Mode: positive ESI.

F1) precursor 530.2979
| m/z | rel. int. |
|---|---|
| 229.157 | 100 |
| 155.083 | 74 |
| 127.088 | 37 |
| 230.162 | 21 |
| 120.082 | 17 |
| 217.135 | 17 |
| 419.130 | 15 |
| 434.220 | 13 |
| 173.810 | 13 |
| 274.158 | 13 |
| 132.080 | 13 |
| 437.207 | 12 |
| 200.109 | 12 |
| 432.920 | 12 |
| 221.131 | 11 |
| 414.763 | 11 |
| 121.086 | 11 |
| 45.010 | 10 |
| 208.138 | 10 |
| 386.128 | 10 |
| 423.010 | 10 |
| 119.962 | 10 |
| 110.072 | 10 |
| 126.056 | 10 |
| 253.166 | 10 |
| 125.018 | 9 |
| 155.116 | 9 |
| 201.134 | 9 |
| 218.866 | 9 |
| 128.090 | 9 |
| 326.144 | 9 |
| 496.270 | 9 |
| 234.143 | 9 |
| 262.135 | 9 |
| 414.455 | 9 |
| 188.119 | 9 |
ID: Tentative composition C27H40N5O6+. This scan alone may not settle the call. tR 239 s.
Assigned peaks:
  437.207 C25H29N2O5+
  434.220 C24H28N5O3+
  326.144 C13H20N5O5+
  274.158 C20H20N+
  262.135 C17H16N3+
  221.131 C17H17+
  217.135 C13H17N2O+
  201.134 C8H17N4O2+
  188.119 C11H14N3+
  155.083 C7H11N2O2+
  132.080 C9H10N+
  126.056 C6H8NO2+
  121.086 C5H13O3+
  120.082 C8H10N+
Ranked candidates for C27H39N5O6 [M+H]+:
  10% CCC(C)C(NC(=O)C1CCCN1C(=O)C(Cc1ccccc1)NC(=O)C1CCCN1C(=O)CN)C(=O)O
  5% CC(C)CC(NC(=O)C1CCCN1C(=O)C(Cc1ccccc1)NC(=O)C1CCCN1C(=O)CN)C(=O)O
  85% something else

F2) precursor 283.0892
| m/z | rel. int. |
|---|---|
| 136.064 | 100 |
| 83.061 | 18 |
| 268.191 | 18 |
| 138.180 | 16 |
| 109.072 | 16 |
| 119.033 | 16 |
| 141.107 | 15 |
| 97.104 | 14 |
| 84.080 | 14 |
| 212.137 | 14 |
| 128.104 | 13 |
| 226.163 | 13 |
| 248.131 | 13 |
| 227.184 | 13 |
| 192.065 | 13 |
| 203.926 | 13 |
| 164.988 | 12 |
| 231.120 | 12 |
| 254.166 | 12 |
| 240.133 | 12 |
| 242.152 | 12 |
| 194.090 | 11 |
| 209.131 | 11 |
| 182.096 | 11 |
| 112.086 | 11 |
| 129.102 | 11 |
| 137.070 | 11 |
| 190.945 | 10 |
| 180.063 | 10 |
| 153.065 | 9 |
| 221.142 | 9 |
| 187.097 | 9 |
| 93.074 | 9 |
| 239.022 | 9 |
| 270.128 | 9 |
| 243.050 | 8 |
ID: Low-mass fragments fit 84.080 C5H10N+, 83.061 C4H7N2+. Formula: undetermined. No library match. tR 159 s.

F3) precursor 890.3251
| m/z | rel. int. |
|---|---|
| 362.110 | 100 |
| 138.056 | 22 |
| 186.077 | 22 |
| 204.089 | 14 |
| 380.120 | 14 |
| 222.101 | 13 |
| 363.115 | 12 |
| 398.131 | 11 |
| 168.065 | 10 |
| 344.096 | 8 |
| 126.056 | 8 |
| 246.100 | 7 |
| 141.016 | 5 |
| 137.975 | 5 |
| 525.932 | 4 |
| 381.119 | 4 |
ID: Tentative composition C34H56N3O24+. tR 25 s.
Assigned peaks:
  381.119 C18H21O9+
  362.110 C14H20NO10+
  222.101 C14H12N3+
  186.077 C8H12NO4+
  168.065 C8H10NO3+
  138.056 C7H8NO2+
  126.056 C6H8NO2+

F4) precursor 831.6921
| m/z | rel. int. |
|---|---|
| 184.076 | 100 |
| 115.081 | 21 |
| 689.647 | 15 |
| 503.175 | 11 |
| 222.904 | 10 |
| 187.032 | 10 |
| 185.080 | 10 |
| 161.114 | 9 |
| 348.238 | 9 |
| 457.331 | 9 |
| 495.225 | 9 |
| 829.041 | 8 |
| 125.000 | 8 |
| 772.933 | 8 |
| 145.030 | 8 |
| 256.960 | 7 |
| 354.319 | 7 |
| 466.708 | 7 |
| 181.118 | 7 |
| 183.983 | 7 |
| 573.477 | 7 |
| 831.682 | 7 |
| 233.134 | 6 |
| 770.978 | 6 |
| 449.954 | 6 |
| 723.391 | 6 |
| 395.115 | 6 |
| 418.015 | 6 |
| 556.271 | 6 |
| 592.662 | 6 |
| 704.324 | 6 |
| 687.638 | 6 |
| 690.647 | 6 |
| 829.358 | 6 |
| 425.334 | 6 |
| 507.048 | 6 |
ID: Tentative composition C47H96N2O7P+. tR 418 s.
Assigned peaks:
  354.319 C25H40N+
  233.134 C18H17+
  184.076 C12H10NO+
  181.118 C6H17N2O4+

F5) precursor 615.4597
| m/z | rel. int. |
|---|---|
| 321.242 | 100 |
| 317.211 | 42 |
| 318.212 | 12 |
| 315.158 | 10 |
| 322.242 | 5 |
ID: Tentative composition C36H64NaO6+. tR 430 s.

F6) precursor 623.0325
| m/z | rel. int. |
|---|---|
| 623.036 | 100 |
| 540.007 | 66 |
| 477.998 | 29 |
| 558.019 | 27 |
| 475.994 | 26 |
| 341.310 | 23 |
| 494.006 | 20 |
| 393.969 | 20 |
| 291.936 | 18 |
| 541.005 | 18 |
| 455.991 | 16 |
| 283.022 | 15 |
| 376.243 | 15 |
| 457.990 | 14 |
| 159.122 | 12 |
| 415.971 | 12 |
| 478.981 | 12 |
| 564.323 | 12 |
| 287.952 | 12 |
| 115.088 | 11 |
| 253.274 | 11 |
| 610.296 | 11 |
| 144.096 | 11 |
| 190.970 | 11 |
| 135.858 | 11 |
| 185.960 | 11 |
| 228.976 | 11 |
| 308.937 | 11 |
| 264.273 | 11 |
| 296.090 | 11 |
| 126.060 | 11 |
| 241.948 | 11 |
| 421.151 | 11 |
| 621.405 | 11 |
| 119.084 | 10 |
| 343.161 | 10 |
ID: Low-mass fragments fit 115.088 C5H11N2O+. Formula: undetermined. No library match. tR 415 s.

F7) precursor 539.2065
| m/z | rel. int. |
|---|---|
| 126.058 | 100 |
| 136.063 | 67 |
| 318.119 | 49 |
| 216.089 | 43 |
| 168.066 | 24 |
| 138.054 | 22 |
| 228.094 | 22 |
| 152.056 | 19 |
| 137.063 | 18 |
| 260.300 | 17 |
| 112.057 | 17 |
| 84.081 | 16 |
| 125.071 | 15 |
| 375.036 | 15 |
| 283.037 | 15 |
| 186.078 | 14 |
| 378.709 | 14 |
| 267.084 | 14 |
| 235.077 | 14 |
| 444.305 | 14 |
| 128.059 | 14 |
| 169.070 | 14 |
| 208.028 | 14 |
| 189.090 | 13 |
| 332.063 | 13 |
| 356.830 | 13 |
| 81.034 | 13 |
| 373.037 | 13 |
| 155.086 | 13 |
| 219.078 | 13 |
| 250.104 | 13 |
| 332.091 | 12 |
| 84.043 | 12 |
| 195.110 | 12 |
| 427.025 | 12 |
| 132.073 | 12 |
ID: Tentative composition C21H35N2O14+. This scan alone may not settle the call. tR 63 s.
Assigned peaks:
  373.037 C9H13N2O14+
  332.063 C12H14NO10+
  318.119 C13H20NO8+
  267.084 C8H15N2O8+
  235.077 C16H11O2+
  219.078 C11H11N2O3+
  189.090 C12H13O2+
  186.078 C8H12NO4+
  169.070 C5H13O6+
  168.066 C8H10NO3+
  155.086 C12H11+
  152.056 C4H10NO5+
  138.054 C7H8NO2+
  125.071 C6H9N2O+
  84.081 C5H10N+
  84.043 C4H6NO+
  81.034 C5H5O+
Ranked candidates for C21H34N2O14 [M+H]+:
  8% (DAG)(NAM)-None, CC(=O)NC1C(OC2C(CO)OC(O)C(NC(C)=O)C2OC(C)C(=O)O)OC(COC(C)=O)C(O)C1O
  5% CC(=O)NC1C(O)OC(CO)C(OC2OC(COC(C)=O)C(O)C(OC(C)C(=O)O)C2NC(C)=O)C1O (in silico)
  3% (NAG)(DAM)-None, CC(=O)NC1C(OC2C(COC(C)=O)OC(O)C(NC(C)=O)C2OC(C)C(=O)O)OC(CO)C(O)C1O
  84% something else

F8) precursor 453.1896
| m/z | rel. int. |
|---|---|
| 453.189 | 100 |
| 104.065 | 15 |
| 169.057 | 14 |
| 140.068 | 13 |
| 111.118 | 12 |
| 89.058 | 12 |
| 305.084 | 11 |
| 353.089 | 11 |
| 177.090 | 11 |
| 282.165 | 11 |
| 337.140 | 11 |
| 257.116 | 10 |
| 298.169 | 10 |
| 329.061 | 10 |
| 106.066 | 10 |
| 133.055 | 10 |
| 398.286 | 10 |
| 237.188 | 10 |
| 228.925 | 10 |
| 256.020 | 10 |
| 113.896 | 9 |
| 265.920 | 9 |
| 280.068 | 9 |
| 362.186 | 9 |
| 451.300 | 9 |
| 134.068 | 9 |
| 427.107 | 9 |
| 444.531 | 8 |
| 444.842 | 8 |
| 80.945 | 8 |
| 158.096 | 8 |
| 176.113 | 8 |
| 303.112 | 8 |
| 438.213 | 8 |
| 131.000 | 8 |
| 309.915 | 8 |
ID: Tentative composition C24H30NaO7+. Another ion of the same compound would help confirm this. tR 347 s.

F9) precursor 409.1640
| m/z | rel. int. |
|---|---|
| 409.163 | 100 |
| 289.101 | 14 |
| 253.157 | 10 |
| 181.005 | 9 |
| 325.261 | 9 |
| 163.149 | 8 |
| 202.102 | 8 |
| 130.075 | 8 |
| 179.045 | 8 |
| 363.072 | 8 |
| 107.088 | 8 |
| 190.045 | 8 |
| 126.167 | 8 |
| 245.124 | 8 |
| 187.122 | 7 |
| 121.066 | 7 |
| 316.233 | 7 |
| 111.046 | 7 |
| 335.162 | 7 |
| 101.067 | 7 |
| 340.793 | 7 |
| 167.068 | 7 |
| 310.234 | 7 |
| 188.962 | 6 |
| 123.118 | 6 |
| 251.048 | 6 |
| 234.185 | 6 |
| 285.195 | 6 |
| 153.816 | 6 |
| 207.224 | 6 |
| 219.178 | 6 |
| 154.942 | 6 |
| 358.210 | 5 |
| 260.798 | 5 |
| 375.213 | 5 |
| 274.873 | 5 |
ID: Tentative composition C22H26NaO6+. This scan alone may not settle the call. tR 336 s.

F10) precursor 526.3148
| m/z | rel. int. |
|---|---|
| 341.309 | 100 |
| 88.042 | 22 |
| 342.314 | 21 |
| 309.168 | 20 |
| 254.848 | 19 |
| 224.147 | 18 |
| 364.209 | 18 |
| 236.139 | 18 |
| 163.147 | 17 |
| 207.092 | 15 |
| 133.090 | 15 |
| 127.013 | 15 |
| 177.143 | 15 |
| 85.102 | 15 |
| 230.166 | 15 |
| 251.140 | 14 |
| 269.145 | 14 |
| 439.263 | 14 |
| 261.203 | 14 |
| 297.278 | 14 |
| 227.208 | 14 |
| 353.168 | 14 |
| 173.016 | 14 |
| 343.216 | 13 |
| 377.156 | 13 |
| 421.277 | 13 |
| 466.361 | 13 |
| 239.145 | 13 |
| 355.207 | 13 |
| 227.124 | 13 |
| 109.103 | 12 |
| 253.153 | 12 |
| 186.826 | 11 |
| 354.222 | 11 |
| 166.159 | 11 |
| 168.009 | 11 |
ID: Tentative composition C24H49NO9P+. tR 433 s.

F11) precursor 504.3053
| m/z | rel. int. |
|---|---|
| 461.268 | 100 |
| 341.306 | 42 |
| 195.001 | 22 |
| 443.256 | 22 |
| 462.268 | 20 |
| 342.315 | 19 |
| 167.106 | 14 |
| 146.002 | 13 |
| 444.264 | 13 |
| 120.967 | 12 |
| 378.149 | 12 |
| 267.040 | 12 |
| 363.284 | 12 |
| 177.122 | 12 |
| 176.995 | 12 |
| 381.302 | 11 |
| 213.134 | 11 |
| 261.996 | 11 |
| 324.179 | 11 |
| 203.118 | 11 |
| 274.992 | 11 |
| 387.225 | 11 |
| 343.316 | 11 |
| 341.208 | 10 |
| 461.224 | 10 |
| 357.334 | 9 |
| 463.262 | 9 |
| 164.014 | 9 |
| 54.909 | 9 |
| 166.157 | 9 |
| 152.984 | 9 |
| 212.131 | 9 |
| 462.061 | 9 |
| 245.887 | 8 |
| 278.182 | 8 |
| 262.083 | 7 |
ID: Likely the lipid LPE 18:0 (C23H48NO7P, [M+Na]+). tR 439 s.
Assigned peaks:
  461.268 C21H43NaO7P+
  443.256 C21H41NaO6P+
  387.225 C18H37NaO5P+
  363.284 C21H40NaO3+
  357.334 C22H45O3+
  341.306 C21H41O3+
  167.106 C10H15O2+
  166.157 C9H21NNa+

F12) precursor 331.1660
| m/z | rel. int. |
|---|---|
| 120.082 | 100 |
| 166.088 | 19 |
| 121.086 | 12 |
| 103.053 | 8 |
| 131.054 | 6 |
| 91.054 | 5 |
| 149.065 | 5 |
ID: The ion is C18H23N2O4+. This scan alone may not settle the call. tR 46 s.
Assigned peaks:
  120.082 C8H10N+
  91.054 C7H7+
Ranked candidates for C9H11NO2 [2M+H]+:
  30% Phenylalanine, NC(Cc1ccccc1)C(=O)O
  70% something else

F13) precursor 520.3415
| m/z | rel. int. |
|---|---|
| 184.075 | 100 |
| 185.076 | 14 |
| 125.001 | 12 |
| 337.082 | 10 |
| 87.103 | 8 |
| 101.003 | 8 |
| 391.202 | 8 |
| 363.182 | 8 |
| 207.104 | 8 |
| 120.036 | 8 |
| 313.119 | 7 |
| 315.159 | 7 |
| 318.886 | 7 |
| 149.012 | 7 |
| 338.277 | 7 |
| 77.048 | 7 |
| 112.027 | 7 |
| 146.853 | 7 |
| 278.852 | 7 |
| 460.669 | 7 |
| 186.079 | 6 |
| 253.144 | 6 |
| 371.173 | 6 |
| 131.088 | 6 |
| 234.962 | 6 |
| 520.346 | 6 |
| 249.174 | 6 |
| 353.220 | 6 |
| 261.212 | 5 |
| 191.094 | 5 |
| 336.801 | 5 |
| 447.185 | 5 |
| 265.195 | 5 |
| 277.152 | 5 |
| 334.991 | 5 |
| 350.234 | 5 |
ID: A weak lead: LPC 18:2, C26H50NO7P, [M+H]+. tR 385 s.
Assigned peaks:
  520.346 precursor
  253.144 C14H21O4+
  125.001 C2H6O4P+

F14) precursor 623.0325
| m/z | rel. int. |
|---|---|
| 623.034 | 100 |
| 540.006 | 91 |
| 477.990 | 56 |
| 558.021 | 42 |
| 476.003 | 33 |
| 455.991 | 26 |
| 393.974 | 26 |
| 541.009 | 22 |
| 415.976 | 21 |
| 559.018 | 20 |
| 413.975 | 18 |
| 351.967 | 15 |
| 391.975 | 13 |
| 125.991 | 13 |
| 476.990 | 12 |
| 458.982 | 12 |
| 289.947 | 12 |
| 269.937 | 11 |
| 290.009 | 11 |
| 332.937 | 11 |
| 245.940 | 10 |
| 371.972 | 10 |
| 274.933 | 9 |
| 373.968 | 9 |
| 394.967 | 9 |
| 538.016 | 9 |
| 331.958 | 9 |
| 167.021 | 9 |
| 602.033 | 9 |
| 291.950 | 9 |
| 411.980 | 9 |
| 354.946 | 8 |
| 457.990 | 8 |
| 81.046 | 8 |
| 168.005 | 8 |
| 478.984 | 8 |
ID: Losses from the precursor: CH2O2 + H2O to 559.018. Low-mass fragments fit 81.046 C4H5N2+. Formula: undetermined. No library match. tR 3 s.

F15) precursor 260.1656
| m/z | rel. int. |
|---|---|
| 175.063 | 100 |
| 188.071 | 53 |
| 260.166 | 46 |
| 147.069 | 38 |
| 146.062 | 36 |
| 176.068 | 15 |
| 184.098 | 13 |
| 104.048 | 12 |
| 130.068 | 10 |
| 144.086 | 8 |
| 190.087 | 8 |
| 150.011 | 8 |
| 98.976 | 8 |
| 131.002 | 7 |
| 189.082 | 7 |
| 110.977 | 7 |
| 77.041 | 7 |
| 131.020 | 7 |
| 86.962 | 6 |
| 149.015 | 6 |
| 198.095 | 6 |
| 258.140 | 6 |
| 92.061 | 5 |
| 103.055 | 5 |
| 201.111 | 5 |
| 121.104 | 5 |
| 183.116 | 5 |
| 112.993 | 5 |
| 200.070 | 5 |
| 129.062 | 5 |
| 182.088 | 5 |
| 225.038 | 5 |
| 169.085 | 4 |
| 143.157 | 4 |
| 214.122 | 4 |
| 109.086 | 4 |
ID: Tentatively 2-heptyl-3-hydroxy-4(1H)-Quinolone, CCCCCCCc1nc2ccccc2c(O)c1O or a related isomer (C16H21NO2, [M+H]+). Likely class: Quinolines and derivatives. tR 416 s.
Assigned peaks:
  260.166 precursor
  214.122 C14H16NO+
  190.087 C11H12NO2+
  188.071 C11H10NO2+
  183.116 C14H15+
  103.055 C8H7+
Ranked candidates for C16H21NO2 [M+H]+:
  43% 2-heptyl-3-hydroxy-4(1H)-Quinolone, CCCCCCCc1nc2ccccc2c(O)c1O
  57% something else

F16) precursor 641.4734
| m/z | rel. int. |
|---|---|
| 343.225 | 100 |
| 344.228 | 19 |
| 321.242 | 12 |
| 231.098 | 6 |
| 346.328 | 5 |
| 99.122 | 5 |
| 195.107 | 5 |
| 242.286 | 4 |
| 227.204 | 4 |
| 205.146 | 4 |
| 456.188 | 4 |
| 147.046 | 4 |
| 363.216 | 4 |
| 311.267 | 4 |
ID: Tentative composition C38H66NaO6+. tR 430 s.
Assigned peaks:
  231.098 C12H16NaO3+

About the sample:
Study organism: Homo sapiens
MS platform: maXis
Preparation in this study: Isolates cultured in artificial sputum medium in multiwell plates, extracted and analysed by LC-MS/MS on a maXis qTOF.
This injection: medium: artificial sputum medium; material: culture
Dataset: CF Strains ASM Media
Keywords: Cystic Fibrosis, isolates, pathogen
